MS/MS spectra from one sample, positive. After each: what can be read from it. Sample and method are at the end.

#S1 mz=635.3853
87.0432: 12 = C4H7O2+
89.0589: 88 = C4H9O2+ from *CCOCCO
90.0621: 4
107.0691: 3
117.0896: 2
131.0692: 7 = C6H11O3+
133.0854: 100 = C6H13O3+ from *CCOCCOCCO
134.0888: 7
175.0960: 7 = C8H15O4+
177.1117: 58 = C8H17O4+ from *CCOCCOCCOCCO
178.1146: 3
219.1225: 2
221.1383: 15 = C10H21O5+ from *CCOCCOCCOCCOCCO
265.1618: 5
283.1751: 4
309.1908: 4
353.2177: 2
635.3845: 19 = C28H59O15+ (precursor)
-> [M+H]+ of C28H58O15, probably HO-PEG14-OH, OCCOCCOCCOCCOCCOCCOCCOCCOCCOCCOCCOCCOCCOCCO. Class: Organooxygen compounds. Elutes at 2.7 min.
Candidates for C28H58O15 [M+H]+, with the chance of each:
- HO-PEG14-OH, OCCOCCOCCOCCOCCOCCOCCOCCOCCOCCOCCOCCOCCOCCO 81%
- something else 19%

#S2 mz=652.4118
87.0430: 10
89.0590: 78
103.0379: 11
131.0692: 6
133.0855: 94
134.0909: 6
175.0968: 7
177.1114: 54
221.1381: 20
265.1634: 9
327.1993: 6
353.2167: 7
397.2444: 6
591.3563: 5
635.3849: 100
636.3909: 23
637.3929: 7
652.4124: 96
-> By mass alone: 133.0855 C6H13O3+, 103.0379 C4H7O3+, 89.0590 C4H9O2+. Often a marker: 133.0855 (polyethylene glycol unit), 89.0590 (polyethylene glycol unit); isomers are possible. Elutes at 2.7 min.

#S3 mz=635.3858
87.0438: 11 = C4H7O2+
89.0589: 87 = C4H9O2+ from *CCOCCO
90.0625: 3
107.0699: 4
131.0701: 5 = C6H11O3+
133.0853: 100 = C6H13O3+ from *CCOCCOCCO
134.0864: 3
175.0966: 9 = C8H15O4+
177.1116: 49 = C8H17O4+ from *CCOCCOCCOCCO
178.1147: 4
221.1393: 13
237.1353: 3
239.1495: 4
265.1625: 4
309.1897: 4 = C14H29O7+ from *CCOCCOCCOCCOCCOCCOCCO
353.2167: 5 = C16H33O8+ from *CCOCCOCCOCCOCCOCCOCCOCCO
397.2411: 4
635.3816: 17 = C28H59O15+ (precursor)
-> [M+H]+ of C28H58O15, probably HO-PEG14-OH, OCCOCCOCCOCCOCCOCCOCCOCCOCCOCCOCCOCCOCCOCCO. Class: Organooxygen compounds. Elutes at 2.7 min.
Candidates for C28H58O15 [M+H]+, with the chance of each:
- HO-PEG14-OH, OCCOCCOCCOCCOCCOCCOCCOCCOCCOCCOCCOCCOCCOCCO 80%
- something else 20%

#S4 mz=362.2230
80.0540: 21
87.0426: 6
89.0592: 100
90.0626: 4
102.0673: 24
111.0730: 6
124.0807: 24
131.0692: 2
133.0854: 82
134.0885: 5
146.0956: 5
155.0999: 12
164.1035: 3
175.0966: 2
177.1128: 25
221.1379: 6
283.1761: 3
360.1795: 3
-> By mass alone: 146.0956 C10H12N+, 133.0854 C6H13O3+, 89.0592 C4H9O2+. Often a marker: 133.0854 (polyethylene glycol unit), 89.0592 (polyethylene glycol unit); isomers are possible. Elutes at 2.7 min.

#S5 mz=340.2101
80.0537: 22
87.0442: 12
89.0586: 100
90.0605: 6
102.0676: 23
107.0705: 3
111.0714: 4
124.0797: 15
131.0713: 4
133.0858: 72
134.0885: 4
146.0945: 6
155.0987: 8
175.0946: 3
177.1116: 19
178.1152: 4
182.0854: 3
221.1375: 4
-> By mass alone: 133.0858 C6H13O3+, 87.0442 C4H7O2+. Often a marker: 133.0858 (polyethylene glycol unit); isomers are possible. Elutes at 2.7 min.

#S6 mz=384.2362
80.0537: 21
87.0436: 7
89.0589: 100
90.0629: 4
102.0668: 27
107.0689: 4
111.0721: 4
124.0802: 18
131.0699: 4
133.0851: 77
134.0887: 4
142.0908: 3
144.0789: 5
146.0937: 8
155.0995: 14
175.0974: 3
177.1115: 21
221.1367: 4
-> By mass alone: 133.0851 C6H13O3+, 89.0589 C4H9O2+, 87.0436 C4H7O2+. Often a marker: 133.0851 (polyethylene glycol unit), 89.0589 (polyethylene glycol unit); isomers are possible. Ranked ion formulas (unconfirmed): C20H34NO6+ (score 0.15, explains 59%). Elutes at 2.7 min.

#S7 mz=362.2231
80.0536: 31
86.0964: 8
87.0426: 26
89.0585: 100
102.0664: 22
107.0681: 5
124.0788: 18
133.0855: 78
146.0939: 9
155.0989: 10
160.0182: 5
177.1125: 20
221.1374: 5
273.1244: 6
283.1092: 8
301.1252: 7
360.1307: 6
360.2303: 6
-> By mass alone: 133.0855 C6H13O3+, 86.0964 C5H12N+. Often a marker: 133.0855 (polyethylene glycol unit); isomers are possible. Elutes at 2.7 min.

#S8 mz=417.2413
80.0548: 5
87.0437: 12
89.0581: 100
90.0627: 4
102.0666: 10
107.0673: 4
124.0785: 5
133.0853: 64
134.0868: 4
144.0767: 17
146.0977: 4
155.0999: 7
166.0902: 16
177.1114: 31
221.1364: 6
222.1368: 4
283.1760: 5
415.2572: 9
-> Likely magnesium adduct ion: MgC13H37N4O9+. Elutes at 2.8 min.

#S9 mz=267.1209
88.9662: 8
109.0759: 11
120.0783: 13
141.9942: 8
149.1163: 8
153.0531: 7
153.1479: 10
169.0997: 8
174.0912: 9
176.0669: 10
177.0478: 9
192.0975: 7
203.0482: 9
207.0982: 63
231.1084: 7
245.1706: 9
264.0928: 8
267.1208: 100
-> Mass differences fit C2H4O2 to 207.0982. By mass alone: 149.1163 C7H17O3+, 109.0759 C6H9N2+. Elutes at 2.9 min.

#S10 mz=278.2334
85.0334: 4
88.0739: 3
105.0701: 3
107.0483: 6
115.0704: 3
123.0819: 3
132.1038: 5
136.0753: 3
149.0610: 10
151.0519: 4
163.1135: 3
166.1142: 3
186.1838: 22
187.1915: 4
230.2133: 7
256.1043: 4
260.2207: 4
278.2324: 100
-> Tentative composition C14H32NO4+. This scan alone may not settle the call. Elutes at 2.9 min.

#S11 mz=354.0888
87.0417: 6
93.0678: 6
109.0990: 8
119.0598: 29 = C7H7N2+
121.1037: 6
133.1008: 7
136.0745: 6 = C8H10NO+
137.0596: 5
152.0143: 12
233.1171: 9
236.0349: 69 = C9H9F3NOS+ loss of C7H6N2
238.1038: 6
293.1353: 29
294.1454: 6
317.2065: 6
321.1082: 13
352.1507: 9
354.0875: 100 = C16H15F3N3OS+ (precursor)
-> Likely formula C16H14F3N3OS ([M+H]+, ion C16H15F3N3OS+). Class: Benzimidazoles. Elutes at 3.1 min.
Candidates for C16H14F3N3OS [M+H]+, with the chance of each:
- Cc1c(OCC(F)(F)F)ccnc1CSc1nc2ccccc2[nH]1 47%
- something else 53%

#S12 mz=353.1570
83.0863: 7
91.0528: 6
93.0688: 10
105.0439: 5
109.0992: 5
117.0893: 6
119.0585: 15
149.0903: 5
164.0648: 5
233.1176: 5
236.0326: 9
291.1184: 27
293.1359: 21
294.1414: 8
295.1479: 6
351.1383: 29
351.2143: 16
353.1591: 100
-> Mass differences fit C2H4O2 to 293.1359. By mass alone: 105.0439 C6H5N2+. Elutes at 3.1 min.

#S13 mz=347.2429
81.0672: 4
93.0694: 6 = C7H9+
121.0998: 6 = C9H13+
133.1037: 5
135.1169: 4
149.0951: 13 = C10H13O+ loss of C8H22O5
151.1112: 10 = C10H15O+ loss of C8H20O5
167.1038: 12
209.1174: 4
211.1296: 7
257.1873: 5
265.2144: 8 = C17H29O2+ loss of CH6O4
271.1565: 5
275.1991: 48 = C18H27O2+ loss of H8O4
276.2043: 15
293.2098: 100 = C18H29O3+ loss of 3 H2O
294.2145: 23
311.2220: 14
-> Likely formula C18H34O6 ([M+H]+, ion C18H35O6+). Class: Fatty Acyls. Elutes at 3.1 min.
Candidates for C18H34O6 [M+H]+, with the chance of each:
- Phloionic acid, O=C(O)CCCCCCCC(O)C(O)CCCCCCCC(=O)O 30%
- something else 70%

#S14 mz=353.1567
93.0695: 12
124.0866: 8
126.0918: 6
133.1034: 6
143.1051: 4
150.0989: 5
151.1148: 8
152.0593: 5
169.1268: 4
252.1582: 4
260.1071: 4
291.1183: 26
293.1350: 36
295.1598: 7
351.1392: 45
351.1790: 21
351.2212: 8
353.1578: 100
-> Mass differences fit C2H4O2 to 293.1350. By mass alone: 124.0866 C6H10N3+, 93.0695 C7H9+. Elutes at 3.1 min.

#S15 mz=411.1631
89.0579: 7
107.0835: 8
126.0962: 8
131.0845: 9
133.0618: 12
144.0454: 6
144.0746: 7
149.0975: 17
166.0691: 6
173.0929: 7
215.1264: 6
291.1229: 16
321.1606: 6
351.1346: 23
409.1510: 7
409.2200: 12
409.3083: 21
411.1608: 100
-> Tentative composition C18H28NaO9+. This scan alone may not settle the call. Elutes at 3.1 min.

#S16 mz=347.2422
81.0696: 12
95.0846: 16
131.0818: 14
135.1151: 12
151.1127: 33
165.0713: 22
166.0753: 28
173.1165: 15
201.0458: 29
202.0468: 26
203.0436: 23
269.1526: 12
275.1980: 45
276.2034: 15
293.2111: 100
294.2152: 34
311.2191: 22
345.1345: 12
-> Tentative composition C18H35O6+. Elutes at 3.1 min.

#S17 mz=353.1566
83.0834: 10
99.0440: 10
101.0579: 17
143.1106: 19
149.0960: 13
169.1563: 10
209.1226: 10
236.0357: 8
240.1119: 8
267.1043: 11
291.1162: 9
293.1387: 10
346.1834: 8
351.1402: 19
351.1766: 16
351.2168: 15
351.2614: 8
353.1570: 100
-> Tentative composition C16H26NaO7+. This scan alone may not settle the call. Elutes at 3.1 min.

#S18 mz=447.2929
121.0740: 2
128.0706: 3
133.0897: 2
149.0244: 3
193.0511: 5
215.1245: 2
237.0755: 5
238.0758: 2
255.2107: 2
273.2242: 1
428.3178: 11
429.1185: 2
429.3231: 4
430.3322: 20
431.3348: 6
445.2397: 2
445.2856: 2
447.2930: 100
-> Tentative composition C21H44NaO8+. This ion alone may not settle the call. Elutes at 3.1 min.

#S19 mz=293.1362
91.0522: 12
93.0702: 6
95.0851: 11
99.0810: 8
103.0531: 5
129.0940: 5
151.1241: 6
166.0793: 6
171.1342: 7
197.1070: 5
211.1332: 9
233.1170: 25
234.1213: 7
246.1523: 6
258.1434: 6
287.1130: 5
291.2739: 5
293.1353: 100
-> Tentative composition C14H22NaO5+. Elutes at 3.2 min.

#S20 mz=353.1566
93.0688: 5 = C7H9+
107.0863: 6
109.0981: 3
129.0688: 3 = C10H9+
133.1026: 5
141.0714: 4
144.0761: 3
151.1116: 3 = C10H15O+
152.1140: 3
161.0976: 3
175.1085: 7 = C10H16NaO+ loss of C6H10O6
211.1285: 5
233.1140: 8 = C12H18NaO3+ loss of C4H8O4
235.1319: 55 = C14H19O3+ loss of C2H7NaO4
293.1345: 19 = C14H22NaO5+ loss of C2H4O2
295.1473: 2
351.2070: 3
353.1571: 100 = C16H26NaO7+ (precursor)
-> Tentative composition C16H26NaO7+. Elutes at 3.2 min.

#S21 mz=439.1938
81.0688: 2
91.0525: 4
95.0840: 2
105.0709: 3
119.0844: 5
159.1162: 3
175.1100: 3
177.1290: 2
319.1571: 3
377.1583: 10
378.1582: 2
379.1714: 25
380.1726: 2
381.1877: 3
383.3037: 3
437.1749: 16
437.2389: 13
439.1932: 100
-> Tentative composition C20H32NaO9+. This scan alone may not settle the call. Elutes at 3.2 min.

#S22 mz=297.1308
83.0089: 1
95.0842: 14 = C7H11+
129.0735: 1
153.1293: 2
155.1044: 3 = C7H16NaO2+ loss of C6H6O4
177.1265: 1 = C12H17O+ loss of CH5NaO5
181.0912: 1
215.1275: 3 = C11H19O4+ loss of C2H3NaO2
216.1357: 1
230.0188: 1
235.1308: 6
236.1287: 1
237.1091: 14 = C11H18NaO4+ loss of C2H4O2
237.1418: 1
238.1105: 3
295.1133: 1
295.1507: 18
297.1311: 100 = C13H22NaO6+ (precursor)
-> Likely formula C13H22O6 ([M+Na]+, ion C13H22NaO6+). This scan alone may not settle the call. Elutes at 3.3 min.
Candidates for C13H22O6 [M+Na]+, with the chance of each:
- 2,2-bis(acetyloxymethyl)pentyl acetate, CCCC(COC(C)=O)(COC(C)=O)COC(C)=O 17%
- (3,5-diacetyloxy-2,4-dimethylpentyl) acetate, CC(=O)OCC(C)C(OC(C)=O)C(C)COC(C)=O 8%
- something else 75%

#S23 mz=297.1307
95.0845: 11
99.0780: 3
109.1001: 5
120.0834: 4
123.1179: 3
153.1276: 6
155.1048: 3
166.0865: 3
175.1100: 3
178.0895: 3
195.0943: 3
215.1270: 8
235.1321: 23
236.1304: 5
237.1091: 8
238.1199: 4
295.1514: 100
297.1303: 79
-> Ion formula C13H22NaO6+; adduct and structure open. This scan alone may not settle the call. Elutes at 3.3 min.

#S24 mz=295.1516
79.0523: 2
81.0714: 1
95.0848: 6 = C7H11+
107.0847: 1 = C8H11+ loss of C6H13NaO5
135.1179: 4
136.1213: 2
153.1281: 16
175.1117: 5 = C12H15O+ loss of C2H9NaO4
202.1066: 1
211.1311: 1 = C12H19O3+ loss of C2H5NaO2
213.1455: 2 = C10H22NaO3+ loss of C4H2O2
233.1302: 2
235.1288: 24 = C12H20NaO3+ loss of C2H4O2
236.1320: 4
237.1137: 1
242.0443: 1
293.1325: 5
295.1512: 100 = C14H24NaO5+ (precursor)
-> Tentative composition C14H24NaO5+. This scan alone may not settle the call. Elutes at 3.3 min.

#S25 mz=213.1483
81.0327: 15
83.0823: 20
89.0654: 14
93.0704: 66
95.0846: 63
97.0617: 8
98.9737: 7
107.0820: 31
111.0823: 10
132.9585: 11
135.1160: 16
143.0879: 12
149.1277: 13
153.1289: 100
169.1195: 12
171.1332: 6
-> Tentative composition C12H21O3+. This scan alone may not settle the call. Much of the strong signal is not assigned to this ion. Elutes at 3.3 min.

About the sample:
Sample origin: Homo sapiens
MS platform: maXis
Material: feces (swab extract)
Extract: 90% ethanol-water
Data set: AMG Veg 500 09222016
